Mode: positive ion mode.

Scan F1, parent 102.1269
55.9579, 16; 58.0649, 178 = C3H8N+; 59.0600, 20; 71.9527, 43; 74.0965, 232 = C4H12N+; 75.0979, 24; 77.0398, 143; 79.0520, 55; 80.0502, 24; 85.0999, 23; 102.1278, 999 = C6H16N+ (precursor)
Call: C6H16N+; most likely C6H15N as [M+H]+. No structure assigned. Class: Organonitrogen compounds. tR 15.9 min.
Ranked candidates for C6H15N [M+H]+: Triethylamine, CCN(CC)CC 0.11; hexylamine, CCCCCCN 0.11; 1,3-Dimethylbutylamine, CC(C)CC(C)N 0.05; butan-2-yl-methanidyl-methylazanium, [CH2-][NH+](C)C(C)CC 0.04; other 0.69

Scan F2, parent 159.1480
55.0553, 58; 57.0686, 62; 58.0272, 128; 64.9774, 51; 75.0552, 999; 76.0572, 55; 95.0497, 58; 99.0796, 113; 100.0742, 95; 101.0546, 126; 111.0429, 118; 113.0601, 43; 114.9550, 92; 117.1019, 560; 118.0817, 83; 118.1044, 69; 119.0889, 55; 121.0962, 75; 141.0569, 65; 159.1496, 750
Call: By mass alone: 117.1019 C5H13N2O+, 75.0552 C2H7N2O+. No formula scored well. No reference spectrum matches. tR 16.4 min.

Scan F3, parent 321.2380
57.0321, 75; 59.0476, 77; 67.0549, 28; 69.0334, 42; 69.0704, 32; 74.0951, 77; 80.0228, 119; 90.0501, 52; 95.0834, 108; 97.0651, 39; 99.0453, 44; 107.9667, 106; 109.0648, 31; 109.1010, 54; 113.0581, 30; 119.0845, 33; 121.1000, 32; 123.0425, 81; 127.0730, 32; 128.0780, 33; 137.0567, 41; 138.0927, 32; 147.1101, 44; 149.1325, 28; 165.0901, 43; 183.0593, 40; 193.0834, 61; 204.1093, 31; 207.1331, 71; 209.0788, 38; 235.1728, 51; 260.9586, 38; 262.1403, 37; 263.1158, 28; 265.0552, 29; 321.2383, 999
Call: By mass alone: 149.1325 C11H17+, 109.1010 C8H13+, 97.0651 C6H9O+, 69.0704 C5H9+, 67.0549 C5H7+. No formula scored well. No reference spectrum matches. tR 16.1 min.

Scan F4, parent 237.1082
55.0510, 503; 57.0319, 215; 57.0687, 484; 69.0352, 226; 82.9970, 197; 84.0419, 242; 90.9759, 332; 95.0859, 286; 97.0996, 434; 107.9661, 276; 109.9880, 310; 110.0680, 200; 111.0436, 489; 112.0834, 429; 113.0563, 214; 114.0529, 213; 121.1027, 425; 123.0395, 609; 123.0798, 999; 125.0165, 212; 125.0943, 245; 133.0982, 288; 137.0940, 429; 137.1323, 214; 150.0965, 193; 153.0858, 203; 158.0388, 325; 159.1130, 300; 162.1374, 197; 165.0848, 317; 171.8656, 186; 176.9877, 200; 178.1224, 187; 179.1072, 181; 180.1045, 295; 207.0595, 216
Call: By mass alone: 137.1323 C10H17+, 95.0859 C7H11+. No formula scored well. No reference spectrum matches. tR 15.3 min.

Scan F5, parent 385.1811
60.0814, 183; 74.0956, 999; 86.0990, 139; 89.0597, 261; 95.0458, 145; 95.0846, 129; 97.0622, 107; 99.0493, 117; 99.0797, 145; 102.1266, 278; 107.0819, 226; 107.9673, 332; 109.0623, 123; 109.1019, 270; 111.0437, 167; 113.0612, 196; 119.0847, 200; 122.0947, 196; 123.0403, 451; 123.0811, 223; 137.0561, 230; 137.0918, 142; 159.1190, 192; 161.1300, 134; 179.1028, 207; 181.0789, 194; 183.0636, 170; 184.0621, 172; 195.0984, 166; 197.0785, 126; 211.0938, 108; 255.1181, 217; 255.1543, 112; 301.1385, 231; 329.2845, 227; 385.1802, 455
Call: By mass alone: 123.0811 C8H11O+, 119.0847 C9H11+, 109.1019 C8H13+, 102.1266 C6H16N+, 95.0846 C7H11+, 89.0597 C4H9O2+, 74.0956 C4H12N+, 60.0814 C3H10N+. Possible markers: 89.0597 (polyethylene glycol unit). No formula scored well. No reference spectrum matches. tR 15.6 min.

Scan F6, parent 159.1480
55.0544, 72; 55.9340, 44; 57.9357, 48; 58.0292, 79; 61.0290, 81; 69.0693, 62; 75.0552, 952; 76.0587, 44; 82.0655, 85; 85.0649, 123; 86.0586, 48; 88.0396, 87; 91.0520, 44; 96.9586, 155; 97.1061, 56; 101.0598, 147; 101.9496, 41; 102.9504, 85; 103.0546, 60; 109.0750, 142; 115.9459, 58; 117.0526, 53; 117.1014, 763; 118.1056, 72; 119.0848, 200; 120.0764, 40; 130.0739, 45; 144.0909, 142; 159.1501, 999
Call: Neutral losses: C3H6 to 117.1014. By mass alone: 117.1014 C5H13N2O+, 75.0552 C2H7N2O+, 69.0693 C5H9+, 58.0292 C2H4NO+, 55.0544 C4H7+. No formula scored well. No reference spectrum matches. tR 15.8 min.

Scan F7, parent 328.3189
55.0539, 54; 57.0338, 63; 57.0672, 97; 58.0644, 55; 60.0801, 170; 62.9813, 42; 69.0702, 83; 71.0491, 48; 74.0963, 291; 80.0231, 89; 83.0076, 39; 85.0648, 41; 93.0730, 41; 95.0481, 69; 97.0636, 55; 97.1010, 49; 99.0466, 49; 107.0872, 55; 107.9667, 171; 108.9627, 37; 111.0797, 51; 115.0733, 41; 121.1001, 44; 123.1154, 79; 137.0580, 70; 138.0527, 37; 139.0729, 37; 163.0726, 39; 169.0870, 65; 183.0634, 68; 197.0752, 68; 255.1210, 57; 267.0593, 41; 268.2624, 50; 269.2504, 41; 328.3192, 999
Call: By mass alone: 97.1010 C7H13+, 74.0963 C4H12N+, 69.0702 C5H9+, 60.0801 C3H10N+, 58.0644 C3H8N+, 57.0338 C3H5O+, 55.0539 C4H7+. No formula scored well. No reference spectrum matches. tR 14.9 min.

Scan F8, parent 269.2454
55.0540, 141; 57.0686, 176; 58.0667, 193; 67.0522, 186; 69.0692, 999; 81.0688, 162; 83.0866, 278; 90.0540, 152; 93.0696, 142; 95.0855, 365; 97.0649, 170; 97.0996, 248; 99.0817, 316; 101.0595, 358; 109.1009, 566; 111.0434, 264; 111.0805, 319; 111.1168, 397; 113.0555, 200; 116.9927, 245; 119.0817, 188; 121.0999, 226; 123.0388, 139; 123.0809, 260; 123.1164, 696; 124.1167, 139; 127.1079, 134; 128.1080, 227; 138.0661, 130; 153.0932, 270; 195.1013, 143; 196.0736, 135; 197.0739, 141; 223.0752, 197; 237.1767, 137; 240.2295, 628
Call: By mass alone: 123.1164 C9H15+, 109.1009 C8H13+, 69.0692 C5H9+, 55.0540 C4H7+. No formula scored well. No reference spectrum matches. tR 15.8 min.

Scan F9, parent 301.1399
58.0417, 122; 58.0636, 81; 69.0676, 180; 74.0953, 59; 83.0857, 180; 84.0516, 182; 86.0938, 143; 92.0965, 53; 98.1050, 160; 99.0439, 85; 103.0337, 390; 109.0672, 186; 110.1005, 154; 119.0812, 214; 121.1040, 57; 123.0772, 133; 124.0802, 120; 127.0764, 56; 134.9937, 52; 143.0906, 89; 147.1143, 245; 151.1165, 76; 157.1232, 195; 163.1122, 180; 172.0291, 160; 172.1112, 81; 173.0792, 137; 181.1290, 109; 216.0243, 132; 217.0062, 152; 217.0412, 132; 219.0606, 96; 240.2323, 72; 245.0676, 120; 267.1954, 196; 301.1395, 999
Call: By mass alone: 172.1112 C12H14N+, 163.1122 C11H15O+, 119.0812 C4H11N2O2+, 83.0857 C6H11+. No formula scored well. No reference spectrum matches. tR 15.7 min.

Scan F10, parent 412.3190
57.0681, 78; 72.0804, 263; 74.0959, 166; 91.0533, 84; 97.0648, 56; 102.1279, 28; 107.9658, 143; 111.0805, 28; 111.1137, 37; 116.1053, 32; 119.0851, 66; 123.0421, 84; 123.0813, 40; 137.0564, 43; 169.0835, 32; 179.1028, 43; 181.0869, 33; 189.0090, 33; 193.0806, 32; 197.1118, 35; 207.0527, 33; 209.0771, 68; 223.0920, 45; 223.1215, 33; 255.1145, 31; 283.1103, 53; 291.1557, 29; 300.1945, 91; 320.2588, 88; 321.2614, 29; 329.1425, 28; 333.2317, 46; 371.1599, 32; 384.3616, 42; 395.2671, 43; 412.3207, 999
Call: By mass alone: 123.0813 C8H11O+, 119.0851 C9H11+, 102.1279 C6H16N+, 91.0533 C7H7+, 74.0959 C4H12N+, 72.0804 C4H10N+. Possible markers: 91.0533 (benzyl or tropylium). No formula scored well. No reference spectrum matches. tR 15.6 min.

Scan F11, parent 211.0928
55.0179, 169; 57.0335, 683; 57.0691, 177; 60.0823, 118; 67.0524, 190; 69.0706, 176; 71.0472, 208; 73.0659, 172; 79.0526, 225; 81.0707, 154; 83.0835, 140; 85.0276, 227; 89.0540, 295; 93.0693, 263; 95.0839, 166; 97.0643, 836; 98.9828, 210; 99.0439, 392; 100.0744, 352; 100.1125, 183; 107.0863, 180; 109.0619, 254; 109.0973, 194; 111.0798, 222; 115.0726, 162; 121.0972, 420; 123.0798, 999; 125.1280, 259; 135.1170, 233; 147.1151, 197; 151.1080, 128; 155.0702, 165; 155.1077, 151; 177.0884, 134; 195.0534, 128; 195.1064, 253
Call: By mass alone: 85.0276 C4H5O2+, 81.0707 C6H9+, 57.0691 C4H9+, 57.0335 C3H5O+, 55.0179 C3H3O+. Possible markers: 85.0276 (the acylcarnitine marker). No formula scored well. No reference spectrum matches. tR 16.0 min.

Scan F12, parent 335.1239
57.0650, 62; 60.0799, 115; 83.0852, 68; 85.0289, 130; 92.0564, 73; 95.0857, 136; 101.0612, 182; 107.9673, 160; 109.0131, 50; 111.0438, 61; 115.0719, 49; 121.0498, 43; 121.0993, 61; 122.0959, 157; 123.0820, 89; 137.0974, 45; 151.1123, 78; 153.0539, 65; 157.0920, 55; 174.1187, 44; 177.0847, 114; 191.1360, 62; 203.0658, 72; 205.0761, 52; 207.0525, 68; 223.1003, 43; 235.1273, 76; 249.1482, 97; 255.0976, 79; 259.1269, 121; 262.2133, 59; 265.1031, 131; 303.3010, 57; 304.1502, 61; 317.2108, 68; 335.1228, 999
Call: Ion formula C19H20NaO4+; adduct and structure open. This ion alone may not settle the call. tR 15.7 min.

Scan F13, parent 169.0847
55.0524, 105; 57.0343, 102 = C3H5O+; 58.0648, 63; 59.0113, 62; 60.0447, 57; 61.0270, 46; 67.0519, 71; 69.0700, 262 = C5H9+; 71.0486, 51 = C4H7O+; 72.0482, 42; 79.0548, 180 = C6H7+; 81.0695, 238 = C6H9+; 83.0830, 236; 86.9700, 46; 93.0697, 76 = C7H9+; 95.0484, 82 = C6H7O+; 95.0857, 95 = C7H11+; 99.0439, 43 = C5H7O2+; 101.9381, 53; 107.0834, 163; 109.0642, 999 = C7H9O+; 109.1036, 92; 111.0460, 266; 111.0795, 506 = C7H11O+; 112.0363, 76; 113.0602, 100 = C6H9O2+; 115.0570, 61; 119.0845, 98; 123.0801, 486 = C8H11O+; 124.0820, 82; 125.0991, 136; 127.0733, 87; 137.0610, 70; 152.1094, 51; 153.0926, 54; 169.0839, 47 = C9H13O3+ (precursor)
Call: Tentative composition C9H13O3+. tR 16.0 min.

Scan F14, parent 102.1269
58.0647, 187 = C3H8N+; 71.9480, 16; 72.0804, 60 = C4H10N+; 74.0963, 282 = C4H12N+; 75.1002, 12; 77.0381, 148; 79.0542, 36; 102.1279, 999 = C6H16N+ (precursor)
Call: C6H16N+; most likely C6H15N as [M+H]+. No structure assigned. Class: Organonitrogen compounds. tR 15.3 min.
Ranked candidates for C6H15N [M+H]+: Triethylamine, CCN(CC)CC 0.11; hexylamine, CCCCCCN 0.11; 1,3-Dimethylbutylamine, CC(C)CC(C)N 0.05; butan-2-yl-methanidyl-methylazanium, [CH2-][NH+](C)C(C)CC 0.04; other 0.69

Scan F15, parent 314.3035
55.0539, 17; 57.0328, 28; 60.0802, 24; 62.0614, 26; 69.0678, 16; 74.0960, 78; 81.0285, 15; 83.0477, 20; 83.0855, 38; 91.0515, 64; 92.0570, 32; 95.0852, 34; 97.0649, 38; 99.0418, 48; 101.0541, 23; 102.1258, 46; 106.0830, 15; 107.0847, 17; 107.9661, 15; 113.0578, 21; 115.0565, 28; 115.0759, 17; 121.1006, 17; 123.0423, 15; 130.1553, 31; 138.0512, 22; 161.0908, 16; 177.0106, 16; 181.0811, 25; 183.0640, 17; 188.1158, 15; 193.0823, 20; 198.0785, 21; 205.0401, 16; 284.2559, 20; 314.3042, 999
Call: By mass alone: 107.0847 C8H11+, 97.0649 C6H9O+, 95.0852 C7H11+, 83.0855 C6H11+, 74.0960 C4H12N+, 60.0802 C3H10N+, 57.0328 C3H5O+, 55.0539 C4H7+. No formula scored well. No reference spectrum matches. tR 15.9 min.

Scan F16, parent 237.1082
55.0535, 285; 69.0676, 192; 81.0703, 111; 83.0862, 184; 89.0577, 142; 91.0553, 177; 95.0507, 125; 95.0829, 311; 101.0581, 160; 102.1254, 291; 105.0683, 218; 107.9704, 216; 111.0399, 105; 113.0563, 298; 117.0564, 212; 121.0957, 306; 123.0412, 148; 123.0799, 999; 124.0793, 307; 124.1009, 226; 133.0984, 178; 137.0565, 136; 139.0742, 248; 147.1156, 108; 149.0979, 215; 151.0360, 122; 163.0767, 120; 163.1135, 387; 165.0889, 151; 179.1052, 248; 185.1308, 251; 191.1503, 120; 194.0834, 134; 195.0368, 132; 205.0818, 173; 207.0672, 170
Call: Neutral losses: CH4O to 205.0818. By mass alone: 83.0862 C6H11+, 81.0703 C6H9+, 55.0535 C4H7+. No formula scored well. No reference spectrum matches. tR 15.9 min.

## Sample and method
Species named by the depositors: Homo sapiens
Instrument: 6545 Q-TOF LC/MS
Preparation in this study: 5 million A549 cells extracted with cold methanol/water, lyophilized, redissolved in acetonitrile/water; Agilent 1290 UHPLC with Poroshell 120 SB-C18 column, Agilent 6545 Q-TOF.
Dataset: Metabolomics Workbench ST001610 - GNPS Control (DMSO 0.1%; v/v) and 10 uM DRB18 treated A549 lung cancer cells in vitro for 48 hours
